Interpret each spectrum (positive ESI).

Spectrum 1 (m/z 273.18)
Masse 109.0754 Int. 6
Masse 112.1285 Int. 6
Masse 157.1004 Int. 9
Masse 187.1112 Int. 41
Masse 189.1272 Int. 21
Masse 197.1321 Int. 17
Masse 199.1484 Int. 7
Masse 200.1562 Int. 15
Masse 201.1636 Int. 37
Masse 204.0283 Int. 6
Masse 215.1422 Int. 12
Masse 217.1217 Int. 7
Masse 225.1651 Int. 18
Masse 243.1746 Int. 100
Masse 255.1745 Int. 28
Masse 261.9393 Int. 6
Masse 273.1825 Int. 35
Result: No confident formula. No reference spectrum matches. tR 13.1 min.

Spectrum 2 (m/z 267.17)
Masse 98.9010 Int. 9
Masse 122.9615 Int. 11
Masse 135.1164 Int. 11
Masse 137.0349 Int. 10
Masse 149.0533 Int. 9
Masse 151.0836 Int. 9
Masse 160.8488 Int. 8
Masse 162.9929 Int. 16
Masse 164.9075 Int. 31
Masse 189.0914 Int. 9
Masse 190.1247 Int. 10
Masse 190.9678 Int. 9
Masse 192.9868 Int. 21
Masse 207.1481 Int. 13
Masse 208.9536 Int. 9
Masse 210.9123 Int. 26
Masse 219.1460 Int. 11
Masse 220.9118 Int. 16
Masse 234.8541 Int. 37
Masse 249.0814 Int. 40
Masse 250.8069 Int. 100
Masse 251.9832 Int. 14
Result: No confident formula. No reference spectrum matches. tR 19.0 min.

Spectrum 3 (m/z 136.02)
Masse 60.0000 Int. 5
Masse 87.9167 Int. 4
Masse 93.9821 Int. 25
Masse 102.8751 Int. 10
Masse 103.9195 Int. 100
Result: Likely inorganic or metal-containing ion. Estimated probability 0.65. tR 19.4 min.

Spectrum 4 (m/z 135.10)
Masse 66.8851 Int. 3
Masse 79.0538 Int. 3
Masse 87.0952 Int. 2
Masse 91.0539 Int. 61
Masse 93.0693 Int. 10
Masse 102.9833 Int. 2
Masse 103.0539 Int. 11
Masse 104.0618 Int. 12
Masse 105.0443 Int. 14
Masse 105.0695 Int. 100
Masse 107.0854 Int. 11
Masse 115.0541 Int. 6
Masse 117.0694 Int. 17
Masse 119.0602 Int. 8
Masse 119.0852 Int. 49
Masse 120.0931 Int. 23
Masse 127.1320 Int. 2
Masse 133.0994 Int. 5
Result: No confident formula. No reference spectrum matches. tR 13.4 min.

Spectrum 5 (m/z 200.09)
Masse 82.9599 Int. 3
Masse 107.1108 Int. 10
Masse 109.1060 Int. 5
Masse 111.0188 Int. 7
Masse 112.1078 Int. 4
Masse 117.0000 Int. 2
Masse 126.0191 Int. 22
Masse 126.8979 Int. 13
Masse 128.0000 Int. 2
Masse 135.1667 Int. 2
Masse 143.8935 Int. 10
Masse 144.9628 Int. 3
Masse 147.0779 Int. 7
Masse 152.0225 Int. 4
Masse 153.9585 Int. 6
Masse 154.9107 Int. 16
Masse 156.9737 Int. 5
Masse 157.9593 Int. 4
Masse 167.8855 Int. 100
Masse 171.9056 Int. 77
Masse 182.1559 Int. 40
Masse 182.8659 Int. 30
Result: No confident formula. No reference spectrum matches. tR 19.7 min.

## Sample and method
Mass spectrometer: LTQ Orbitrap XL
Preparation in this study: LC-HRMS/MS on LTQ Orbitrap XL, positive electrospray ionization mode.
Study design: Non-target screening of polar organic contaminants in Swiss wastewater effluent using high resolution MS/MS.
Run details: method: positive mode, LTQ Orbitrap XL; material: wastewater effluent
Data set: Characterising Swiss Wastewater with HR-MS/MS 2014
MassIVE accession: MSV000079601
